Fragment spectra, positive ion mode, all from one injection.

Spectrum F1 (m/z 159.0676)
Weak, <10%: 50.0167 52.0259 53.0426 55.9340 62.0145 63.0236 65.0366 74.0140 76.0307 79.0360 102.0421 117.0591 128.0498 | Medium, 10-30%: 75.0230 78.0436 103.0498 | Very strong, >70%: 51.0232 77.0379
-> C8H7N4+; most likely C8H6N4 as [M+H]+. No structure assigned. A better scan would help confirm this. Observed at 0.7 min.

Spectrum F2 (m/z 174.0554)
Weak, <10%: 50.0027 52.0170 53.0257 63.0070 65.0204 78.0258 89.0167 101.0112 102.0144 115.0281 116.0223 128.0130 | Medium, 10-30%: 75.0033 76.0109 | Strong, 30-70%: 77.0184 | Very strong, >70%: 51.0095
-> C10H8NO2+; most likely C10H7NO2 as [M+H]+. No structure assigned. A better scan would help confirm this. Observed at 0.6 min.
Chance of each structure for C10H7NO2 [M+H]+: 4-quinolinecarboxylic acid, O=C(O)c1ccnc2ccccc12: 14%; quinolin-1-ium-1-carboxylic acid, O=C([O-])[n+]1cccc2ccccc21: 7%; O=c1oc2cccc3c2n1CC=C3: 5%; other: 74%

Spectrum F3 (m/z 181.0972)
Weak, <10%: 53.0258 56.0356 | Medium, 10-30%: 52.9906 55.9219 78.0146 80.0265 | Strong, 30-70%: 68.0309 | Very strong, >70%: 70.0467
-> Ion formula probably C9H13N2O2+. A better scan would help confirm this. Some main peaks are unassigned, so the spectrum may be mixed. Observed at 0.6 min.

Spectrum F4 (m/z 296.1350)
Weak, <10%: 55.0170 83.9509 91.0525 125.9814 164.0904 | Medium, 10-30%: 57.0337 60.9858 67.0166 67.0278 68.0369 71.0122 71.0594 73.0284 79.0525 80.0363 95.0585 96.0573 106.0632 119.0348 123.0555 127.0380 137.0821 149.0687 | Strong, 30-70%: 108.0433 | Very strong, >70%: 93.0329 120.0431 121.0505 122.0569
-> Fragments: 120.0431 C7H6NO+, 108.0433 C6H6NO+, 93.0329 C6H5O+. [M+H]+ of C12H17N5O4, probably N6,N6-Dimethyladenosine, CN(C)c1ncnc2c1ncn2C1OC(CO)C(O)C1O. Observed at 0.7 min.
Chance of each structure for C12H17N5O4 [M+H]+: N6,N6-Dimethyladenosine, CN(C)c1ncnc2c1ncn2C1OC(CO)C(O)C1O: 73%; other: 27%

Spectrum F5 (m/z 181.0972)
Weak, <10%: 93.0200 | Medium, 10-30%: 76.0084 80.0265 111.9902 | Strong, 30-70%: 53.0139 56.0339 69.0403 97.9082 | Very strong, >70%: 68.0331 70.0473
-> Ion formula probably C9H13N2O2+. A better scan would help confirm this. Some main peaks are unassigned, so the spectrum may be mixed. Observed at 0.6 min.

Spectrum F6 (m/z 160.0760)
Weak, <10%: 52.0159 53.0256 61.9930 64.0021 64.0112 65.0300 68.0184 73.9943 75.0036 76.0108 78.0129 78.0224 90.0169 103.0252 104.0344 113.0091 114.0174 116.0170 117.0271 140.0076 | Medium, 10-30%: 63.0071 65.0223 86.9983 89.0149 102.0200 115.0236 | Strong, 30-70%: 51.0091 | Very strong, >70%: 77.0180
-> The ion is C10H10NO+. A better scan would help confirm this. Some main peaks are unassigned, so the spectrum may be mixed. Observed at 0.5 min.

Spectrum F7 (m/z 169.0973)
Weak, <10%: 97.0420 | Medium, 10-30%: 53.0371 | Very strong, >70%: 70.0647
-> C8H13N2O2+; most likely C8H12N2O2 as [M+H]+. No structure assigned. Observed at 0.6 min.
Chance of each structure for C8H12N2O2 [M+H]+: (5-pyrrolidin-2-yl-1,2-oxazol-3-yl)methanol, OCc1cc(C2CCCN2)on1 (in silico): 12%; other: 88%

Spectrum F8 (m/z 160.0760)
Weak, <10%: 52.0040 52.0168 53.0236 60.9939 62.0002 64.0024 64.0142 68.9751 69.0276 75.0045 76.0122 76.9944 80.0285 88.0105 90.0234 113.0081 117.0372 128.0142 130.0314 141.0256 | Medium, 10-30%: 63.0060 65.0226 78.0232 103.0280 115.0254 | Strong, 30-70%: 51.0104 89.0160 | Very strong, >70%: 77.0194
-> Ion formula probably C10H10NO+. A better scan would help confirm this. Some main peaks are unassigned, so the spectrum may be mixed. Observed at 0.6 min.

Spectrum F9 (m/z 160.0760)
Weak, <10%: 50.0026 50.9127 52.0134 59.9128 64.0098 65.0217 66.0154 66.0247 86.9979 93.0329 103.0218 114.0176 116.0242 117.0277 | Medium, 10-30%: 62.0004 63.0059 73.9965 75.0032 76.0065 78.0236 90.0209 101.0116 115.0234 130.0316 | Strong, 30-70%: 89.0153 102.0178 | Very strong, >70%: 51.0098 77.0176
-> The ion is C10H10NO+. A better scan would help confirm this. Some main peaks are unassigned, so the spectrum may be mixed. Observed at 0.6 min.

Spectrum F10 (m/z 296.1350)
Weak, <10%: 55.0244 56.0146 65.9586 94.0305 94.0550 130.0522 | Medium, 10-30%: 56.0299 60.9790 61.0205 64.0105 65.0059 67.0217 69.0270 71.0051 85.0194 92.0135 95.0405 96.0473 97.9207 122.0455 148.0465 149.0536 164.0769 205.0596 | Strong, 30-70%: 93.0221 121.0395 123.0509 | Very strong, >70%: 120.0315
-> [M+H]+ of C12H17N5O4, probably N6,N6-Dimethyladenosine, CN(C)c1ncnc2c1ncn2C1OC(CO)C(O)C1O. A better scan would help confirm this. Observed at 0.7 min.
Chance of each structure for C12H17N5O4 [M+H]+: N6,N6-Dimethyladenosine, CN(C)c1ncnc2c1ncn2C1OC(CO)C(O)C1O: 72%; other: 28%

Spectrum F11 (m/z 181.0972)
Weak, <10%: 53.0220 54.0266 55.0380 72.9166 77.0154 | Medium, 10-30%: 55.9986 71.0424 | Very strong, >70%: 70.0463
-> Ion formula probably C9H13N2O2+. A better scan would help confirm this. Some main peaks are unassigned, so the spectrum may be mixed. Observed at 0.6 min.

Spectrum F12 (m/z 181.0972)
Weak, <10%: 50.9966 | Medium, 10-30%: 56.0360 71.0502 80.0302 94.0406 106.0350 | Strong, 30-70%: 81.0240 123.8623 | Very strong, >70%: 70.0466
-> Ion formula probably C9H13N2O2+. A better scan would help confirm this. Some main peaks are unassigned, so the spectrum may be mixed. Observed at 0.6 min.

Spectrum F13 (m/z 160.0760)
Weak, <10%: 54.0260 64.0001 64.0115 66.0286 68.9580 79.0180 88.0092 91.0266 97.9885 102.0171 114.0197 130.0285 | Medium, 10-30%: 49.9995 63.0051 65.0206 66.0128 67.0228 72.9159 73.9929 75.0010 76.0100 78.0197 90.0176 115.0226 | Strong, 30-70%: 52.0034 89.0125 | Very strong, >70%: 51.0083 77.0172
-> Ion formula probably C10H10NO+. A better scan would help confirm this. Some main peaks are unassigned, so the spectrum may be mixed. Observed at 0.6 min.

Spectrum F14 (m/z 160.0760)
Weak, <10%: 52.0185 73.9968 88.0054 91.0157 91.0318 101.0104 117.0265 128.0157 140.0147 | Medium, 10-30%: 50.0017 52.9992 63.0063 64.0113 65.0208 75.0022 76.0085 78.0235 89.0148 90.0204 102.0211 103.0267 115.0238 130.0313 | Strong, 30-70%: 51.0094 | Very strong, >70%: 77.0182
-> The ion is C10H10NO+. A better scan would help confirm this. Some main peaks are unassigned, so the spectrum may be mixed. Observed at 0.5 min.

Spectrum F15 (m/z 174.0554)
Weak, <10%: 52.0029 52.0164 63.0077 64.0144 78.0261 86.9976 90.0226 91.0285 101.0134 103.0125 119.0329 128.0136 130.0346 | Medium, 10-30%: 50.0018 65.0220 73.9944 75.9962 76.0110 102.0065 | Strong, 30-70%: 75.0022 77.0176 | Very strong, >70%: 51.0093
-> The ion is C10H8NO2+. A better scan would help confirm this. Some main peaks are unassigned, so the spectrum may be mixed. Observed at 0.5 min.

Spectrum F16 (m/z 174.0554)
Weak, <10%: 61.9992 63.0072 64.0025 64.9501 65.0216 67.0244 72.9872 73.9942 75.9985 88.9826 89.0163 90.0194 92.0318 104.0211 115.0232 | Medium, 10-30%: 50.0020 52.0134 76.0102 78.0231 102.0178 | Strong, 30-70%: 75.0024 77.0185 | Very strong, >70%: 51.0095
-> C10H8NO2+; most likely C10H7NO2 as [M+H]+. No structure assigned. A better scan would help confirm this. Observed at 0.5 min.
Chance of each structure for C10H7NO2 [M+H]+: 4-quinolinecarboxylic acid, O=C(O)c1ccnc2ccccc12: 14%; quinolin-1-ium-1-carboxylic acid, O=C([O-])[n+]1cccc2ccccc21: 7%; O=c1oc2cccc3c2n1CC=C3: 5%; other: 74%

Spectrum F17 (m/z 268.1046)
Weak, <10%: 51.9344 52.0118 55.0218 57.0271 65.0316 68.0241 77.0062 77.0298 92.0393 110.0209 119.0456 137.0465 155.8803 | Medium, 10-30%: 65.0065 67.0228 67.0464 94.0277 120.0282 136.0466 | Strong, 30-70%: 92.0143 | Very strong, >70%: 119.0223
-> [M+H]+ of C10H13N5O4, probably Adenosine, Nc1ncnc2c1ncn2C1OC(CO)C(O)C1O. Class: Purine nucleosides. A better scan would help confirm this. Observed at 0.5 min.
Chance of each structure for C10H13N5O4 [M+H]+: Adenosine, Nc1ncnc2c1ncn2C1OC(CO)C(O)C1O: 73%; other: 27%

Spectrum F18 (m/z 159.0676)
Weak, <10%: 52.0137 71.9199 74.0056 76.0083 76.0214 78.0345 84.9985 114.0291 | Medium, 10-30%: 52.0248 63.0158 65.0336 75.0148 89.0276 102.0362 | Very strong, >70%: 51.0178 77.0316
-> The ion is C8H7N4+. A better scan would help confirm this. Some main peaks are unassigned, so the spectrum may be mixed. Observed at 0.7 min.

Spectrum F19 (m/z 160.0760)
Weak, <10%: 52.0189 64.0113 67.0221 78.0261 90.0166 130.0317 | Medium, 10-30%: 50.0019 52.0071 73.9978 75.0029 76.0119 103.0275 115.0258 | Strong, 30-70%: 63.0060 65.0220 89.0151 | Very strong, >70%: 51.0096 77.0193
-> The ion is C10H10NO+. A better scan would help confirm this. Some main peaks are unassigned, so the spectrum may be mixed. Observed at 0.6 min.

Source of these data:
Sample origin: Antarctic bacteria
Mass spectrometer: Agilent QTOF
Medium: M2
Data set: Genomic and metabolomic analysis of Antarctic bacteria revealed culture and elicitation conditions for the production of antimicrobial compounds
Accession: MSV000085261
